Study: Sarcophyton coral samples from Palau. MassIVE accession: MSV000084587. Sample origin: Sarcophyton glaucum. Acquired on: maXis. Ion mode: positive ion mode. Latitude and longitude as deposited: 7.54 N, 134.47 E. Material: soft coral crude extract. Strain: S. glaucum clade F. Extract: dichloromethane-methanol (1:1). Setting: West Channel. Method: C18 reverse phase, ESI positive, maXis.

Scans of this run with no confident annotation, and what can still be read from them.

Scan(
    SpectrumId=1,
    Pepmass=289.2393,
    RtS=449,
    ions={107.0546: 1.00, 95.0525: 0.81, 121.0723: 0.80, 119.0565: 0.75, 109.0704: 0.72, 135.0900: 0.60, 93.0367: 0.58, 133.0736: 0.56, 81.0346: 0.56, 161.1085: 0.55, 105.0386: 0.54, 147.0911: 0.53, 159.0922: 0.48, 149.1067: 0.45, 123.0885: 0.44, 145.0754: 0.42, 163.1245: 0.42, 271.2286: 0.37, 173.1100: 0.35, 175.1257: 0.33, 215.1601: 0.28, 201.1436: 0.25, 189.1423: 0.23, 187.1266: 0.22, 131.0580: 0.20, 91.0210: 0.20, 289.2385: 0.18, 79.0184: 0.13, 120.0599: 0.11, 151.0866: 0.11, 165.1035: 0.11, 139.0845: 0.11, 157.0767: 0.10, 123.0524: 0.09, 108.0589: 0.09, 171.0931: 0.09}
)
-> Neutral losses: H2O to 271.2286. Small ions: 159.0922 C10H11N2+, 79.0184 C5H3O+. Possible markers: 159.0922 (tryptophan immonium). Formula: undetermined. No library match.

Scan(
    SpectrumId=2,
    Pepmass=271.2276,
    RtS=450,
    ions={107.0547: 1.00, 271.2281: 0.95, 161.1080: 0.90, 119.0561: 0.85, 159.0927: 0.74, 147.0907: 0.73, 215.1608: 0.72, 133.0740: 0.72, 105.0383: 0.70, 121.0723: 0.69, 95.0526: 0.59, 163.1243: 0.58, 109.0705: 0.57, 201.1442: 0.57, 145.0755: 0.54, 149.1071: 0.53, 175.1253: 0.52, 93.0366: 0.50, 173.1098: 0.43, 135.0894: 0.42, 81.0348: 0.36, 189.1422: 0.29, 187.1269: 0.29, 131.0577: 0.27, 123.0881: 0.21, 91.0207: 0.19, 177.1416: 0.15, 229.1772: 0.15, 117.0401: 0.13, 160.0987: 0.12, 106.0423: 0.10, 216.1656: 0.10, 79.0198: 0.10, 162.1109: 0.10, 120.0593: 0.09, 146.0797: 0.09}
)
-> Formula: undetermined. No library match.

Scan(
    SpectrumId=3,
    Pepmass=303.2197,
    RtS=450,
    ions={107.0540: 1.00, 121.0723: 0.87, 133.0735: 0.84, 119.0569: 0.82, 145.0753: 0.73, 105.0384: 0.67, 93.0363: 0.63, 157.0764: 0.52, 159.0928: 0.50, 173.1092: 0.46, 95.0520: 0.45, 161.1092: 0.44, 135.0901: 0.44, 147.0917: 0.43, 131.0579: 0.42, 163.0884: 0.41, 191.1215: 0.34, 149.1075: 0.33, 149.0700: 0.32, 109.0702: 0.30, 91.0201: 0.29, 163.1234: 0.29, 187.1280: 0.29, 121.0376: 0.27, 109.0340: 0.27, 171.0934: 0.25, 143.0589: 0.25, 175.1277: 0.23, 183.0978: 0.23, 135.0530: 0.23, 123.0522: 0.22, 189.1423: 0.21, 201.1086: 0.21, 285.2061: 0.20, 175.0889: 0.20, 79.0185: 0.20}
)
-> Small ions: 163.1234 C10H15N2+, 157.0764 C10H9N2+, 149.1075 C9H13N2+, 147.0917 C9H11N2+. Formula: undetermined. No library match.

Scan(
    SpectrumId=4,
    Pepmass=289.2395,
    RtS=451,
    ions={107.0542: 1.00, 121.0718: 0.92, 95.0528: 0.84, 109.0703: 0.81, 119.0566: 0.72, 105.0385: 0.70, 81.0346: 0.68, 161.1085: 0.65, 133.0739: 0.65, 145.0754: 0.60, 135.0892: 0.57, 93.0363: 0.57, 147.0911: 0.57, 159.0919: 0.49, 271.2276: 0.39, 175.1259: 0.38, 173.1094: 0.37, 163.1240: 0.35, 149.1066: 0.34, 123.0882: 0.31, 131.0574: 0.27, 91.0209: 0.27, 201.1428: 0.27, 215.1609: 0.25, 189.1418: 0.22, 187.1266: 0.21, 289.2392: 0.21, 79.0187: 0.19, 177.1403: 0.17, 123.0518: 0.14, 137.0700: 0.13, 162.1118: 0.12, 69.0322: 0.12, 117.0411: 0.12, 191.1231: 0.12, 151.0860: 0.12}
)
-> Neutral losses: H2O to 271.2276. Small ions: 159.0919 C10H11N2+. Possible markers: 159.0919 (tryptophan immonium). Formula: undetermined. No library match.

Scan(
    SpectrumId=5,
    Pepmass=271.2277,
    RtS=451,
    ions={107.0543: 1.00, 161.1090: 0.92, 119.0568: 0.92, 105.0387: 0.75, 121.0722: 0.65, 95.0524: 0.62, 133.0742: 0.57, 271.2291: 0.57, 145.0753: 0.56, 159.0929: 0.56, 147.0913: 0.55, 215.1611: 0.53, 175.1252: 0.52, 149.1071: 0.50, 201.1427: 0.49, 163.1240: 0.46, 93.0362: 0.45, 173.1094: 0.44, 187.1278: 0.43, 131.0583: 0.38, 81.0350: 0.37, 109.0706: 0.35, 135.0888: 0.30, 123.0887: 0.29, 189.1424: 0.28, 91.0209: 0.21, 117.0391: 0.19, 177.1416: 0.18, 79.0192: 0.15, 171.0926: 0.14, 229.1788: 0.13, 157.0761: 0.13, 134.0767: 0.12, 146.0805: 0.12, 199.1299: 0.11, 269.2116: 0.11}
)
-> Formula: undetermined. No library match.

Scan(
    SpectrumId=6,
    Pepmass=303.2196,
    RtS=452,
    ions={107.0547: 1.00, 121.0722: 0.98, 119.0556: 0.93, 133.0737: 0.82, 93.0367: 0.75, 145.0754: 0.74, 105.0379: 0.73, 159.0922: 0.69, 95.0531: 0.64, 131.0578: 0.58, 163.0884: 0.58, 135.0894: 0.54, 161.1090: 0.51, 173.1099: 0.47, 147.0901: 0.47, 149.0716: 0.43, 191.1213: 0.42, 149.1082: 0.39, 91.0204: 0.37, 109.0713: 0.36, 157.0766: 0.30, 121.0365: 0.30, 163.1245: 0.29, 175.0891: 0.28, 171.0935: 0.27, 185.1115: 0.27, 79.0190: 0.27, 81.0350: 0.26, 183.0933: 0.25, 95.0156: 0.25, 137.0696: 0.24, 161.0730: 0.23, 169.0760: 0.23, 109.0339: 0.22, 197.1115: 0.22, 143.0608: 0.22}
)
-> Small ions: 159.0922 C10H11N2+, 143.0608 C9H7N2+. Possible markers: 159.0922 (tryptophan immonium). Formula: undetermined. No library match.

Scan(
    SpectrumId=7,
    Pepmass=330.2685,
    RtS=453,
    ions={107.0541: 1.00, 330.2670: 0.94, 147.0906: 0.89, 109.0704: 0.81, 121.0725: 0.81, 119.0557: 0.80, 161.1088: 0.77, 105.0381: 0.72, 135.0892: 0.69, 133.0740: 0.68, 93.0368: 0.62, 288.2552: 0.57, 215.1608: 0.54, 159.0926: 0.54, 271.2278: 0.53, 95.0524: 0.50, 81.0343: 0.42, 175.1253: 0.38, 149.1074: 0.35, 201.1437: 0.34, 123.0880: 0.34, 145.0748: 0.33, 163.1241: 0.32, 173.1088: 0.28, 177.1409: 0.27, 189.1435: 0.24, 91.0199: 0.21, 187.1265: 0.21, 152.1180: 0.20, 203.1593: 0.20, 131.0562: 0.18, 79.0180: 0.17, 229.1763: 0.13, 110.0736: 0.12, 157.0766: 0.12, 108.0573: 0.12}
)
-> Small ions: 79.0180 C5H3O+. Formula: undetermined. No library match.

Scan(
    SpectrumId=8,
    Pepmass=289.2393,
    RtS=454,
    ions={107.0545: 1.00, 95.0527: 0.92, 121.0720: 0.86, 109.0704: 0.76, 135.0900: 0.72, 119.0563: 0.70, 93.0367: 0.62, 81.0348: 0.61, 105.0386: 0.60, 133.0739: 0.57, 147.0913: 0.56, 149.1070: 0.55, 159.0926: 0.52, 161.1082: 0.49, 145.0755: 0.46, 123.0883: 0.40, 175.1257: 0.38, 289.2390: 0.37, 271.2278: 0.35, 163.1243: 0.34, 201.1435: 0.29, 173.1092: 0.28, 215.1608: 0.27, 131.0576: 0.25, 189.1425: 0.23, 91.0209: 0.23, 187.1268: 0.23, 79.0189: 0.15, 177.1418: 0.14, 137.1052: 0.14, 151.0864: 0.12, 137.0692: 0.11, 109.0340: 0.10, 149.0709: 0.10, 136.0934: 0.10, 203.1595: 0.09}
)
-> Neutral losses: H2O to 271.2278. Small ions: 149.1070 C9H13N2+, 147.0913 C9H11N2+, 145.0755 C9H9N2+. Formula: undetermined. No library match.

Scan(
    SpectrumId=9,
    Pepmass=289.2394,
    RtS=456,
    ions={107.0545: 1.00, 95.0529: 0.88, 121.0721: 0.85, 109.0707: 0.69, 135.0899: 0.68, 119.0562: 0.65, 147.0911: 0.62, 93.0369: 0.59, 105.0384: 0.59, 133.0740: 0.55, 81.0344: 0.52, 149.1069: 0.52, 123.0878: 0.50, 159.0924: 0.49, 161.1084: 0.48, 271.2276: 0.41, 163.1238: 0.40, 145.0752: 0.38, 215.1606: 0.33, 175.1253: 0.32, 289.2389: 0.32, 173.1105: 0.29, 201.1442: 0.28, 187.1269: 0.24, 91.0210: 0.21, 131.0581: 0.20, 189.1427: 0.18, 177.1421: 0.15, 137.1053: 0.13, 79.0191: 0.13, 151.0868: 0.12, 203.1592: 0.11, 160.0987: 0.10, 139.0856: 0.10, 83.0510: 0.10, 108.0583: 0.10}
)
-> Neutral losses: H2O to 271.2276. Small ions: 149.1069 C9H13N2+. Formula: undetermined. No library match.

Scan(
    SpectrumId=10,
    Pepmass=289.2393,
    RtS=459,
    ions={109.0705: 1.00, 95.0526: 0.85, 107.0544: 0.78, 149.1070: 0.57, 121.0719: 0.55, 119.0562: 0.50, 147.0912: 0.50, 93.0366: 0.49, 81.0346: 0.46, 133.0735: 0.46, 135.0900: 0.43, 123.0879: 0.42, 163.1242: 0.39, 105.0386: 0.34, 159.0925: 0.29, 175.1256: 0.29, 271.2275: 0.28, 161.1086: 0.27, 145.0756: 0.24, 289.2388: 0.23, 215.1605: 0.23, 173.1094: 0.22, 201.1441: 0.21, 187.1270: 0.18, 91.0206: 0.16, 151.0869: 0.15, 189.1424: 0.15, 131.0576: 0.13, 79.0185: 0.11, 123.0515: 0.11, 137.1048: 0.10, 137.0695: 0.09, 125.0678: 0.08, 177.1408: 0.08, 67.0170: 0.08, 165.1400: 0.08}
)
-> Neutral losses: H2O to 271.2275. Small ions: 149.1070 C9H13N2+, 147.0912 C9H11N2+, 145.0756 C9H9N2+. Formula: undetermined. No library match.

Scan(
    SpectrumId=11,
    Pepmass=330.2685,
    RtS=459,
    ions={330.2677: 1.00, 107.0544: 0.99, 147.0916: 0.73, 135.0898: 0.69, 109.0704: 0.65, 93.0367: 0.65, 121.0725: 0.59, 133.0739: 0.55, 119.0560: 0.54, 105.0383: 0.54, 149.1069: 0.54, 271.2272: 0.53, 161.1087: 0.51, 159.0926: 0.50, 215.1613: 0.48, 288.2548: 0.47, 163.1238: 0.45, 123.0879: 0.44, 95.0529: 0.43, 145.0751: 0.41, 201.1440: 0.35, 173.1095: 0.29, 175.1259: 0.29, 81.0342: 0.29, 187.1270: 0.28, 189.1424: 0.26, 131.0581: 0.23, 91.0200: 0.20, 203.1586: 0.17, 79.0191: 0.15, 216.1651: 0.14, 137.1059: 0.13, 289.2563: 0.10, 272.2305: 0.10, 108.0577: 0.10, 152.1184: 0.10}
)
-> Formula: undetermined. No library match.

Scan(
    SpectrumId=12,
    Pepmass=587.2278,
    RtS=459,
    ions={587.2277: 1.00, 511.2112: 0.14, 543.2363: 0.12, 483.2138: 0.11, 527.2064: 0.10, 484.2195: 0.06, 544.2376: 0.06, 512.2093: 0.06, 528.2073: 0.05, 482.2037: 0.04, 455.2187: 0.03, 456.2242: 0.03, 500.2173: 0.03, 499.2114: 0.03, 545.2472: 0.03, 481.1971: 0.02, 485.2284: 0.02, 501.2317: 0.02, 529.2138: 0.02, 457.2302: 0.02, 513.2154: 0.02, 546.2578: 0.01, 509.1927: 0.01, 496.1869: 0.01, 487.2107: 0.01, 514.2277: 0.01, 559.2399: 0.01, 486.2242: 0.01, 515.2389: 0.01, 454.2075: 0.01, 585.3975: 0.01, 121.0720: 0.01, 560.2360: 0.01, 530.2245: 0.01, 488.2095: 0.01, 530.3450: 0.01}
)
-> Neutral losses: CO2 to 543.2363, C2H4O2 to 527.2064. Tentative formulas, best first: C26H39N2O11S+ (82% of fragment height). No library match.

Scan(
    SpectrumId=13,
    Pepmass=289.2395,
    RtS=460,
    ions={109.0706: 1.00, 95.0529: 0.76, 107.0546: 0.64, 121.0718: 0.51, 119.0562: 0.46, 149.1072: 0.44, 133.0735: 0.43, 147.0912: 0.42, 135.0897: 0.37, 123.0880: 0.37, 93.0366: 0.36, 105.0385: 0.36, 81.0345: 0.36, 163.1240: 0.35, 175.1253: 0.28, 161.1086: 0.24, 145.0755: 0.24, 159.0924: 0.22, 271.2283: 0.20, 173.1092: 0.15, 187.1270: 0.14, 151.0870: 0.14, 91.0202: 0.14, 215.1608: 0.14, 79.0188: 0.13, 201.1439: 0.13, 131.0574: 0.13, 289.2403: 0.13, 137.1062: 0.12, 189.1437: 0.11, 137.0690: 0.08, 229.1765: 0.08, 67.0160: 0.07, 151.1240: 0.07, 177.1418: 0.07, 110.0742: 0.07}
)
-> Neutral losses: H2O to 271.2283. Small ions: 149.1072 C9H13N2+, 147.0912 C9H11N2+, 145.0755 C9H9N2+. Formula: undetermined. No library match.

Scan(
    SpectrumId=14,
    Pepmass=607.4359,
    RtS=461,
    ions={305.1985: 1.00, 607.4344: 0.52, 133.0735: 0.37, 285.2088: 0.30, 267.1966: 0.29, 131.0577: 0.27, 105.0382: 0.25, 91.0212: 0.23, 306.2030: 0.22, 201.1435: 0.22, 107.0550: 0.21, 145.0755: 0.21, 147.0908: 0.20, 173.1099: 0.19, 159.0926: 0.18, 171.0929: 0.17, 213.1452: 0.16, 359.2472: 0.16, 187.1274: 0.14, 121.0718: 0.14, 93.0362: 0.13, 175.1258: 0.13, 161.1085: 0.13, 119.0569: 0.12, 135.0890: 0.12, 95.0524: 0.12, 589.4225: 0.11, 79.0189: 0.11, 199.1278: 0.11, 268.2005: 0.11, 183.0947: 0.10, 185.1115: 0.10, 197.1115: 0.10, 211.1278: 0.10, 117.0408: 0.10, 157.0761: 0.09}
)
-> Small ions: 157.0761 C10H9N2+, 145.0755 C9H9N2+. Formula: undetermined. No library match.

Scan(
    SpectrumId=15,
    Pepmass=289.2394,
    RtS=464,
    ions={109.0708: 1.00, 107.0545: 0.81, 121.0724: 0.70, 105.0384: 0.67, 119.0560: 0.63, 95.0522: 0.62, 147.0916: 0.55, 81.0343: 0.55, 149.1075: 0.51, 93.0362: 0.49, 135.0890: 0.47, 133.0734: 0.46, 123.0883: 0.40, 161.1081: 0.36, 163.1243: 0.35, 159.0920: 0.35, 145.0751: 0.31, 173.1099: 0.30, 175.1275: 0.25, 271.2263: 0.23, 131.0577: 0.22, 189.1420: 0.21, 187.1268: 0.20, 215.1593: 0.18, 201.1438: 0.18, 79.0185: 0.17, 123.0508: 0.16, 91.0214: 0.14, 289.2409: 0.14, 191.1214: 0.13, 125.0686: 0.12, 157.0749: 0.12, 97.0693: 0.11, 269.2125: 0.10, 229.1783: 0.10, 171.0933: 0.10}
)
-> Small ions: 159.0920 C10H11N2+, 149.1075 C9H13N2+, 147.0916 C9H11N2+. Possible markers: 159.0920 (tryptophan immonium). Formula: undetermined. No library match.

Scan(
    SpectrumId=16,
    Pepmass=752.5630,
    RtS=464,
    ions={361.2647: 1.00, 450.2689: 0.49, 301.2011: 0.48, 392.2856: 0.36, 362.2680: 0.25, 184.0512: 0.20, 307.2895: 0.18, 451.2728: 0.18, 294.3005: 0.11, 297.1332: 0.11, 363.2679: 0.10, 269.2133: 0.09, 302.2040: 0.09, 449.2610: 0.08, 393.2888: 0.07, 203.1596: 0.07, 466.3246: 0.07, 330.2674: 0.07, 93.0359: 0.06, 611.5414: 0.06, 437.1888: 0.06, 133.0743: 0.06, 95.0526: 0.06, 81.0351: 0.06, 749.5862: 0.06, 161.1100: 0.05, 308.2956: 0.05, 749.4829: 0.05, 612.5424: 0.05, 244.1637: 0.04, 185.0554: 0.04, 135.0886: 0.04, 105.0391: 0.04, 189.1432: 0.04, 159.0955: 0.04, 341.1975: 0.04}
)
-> Ion formula probably C43H79NO7P+. A better scan would help confirm this.
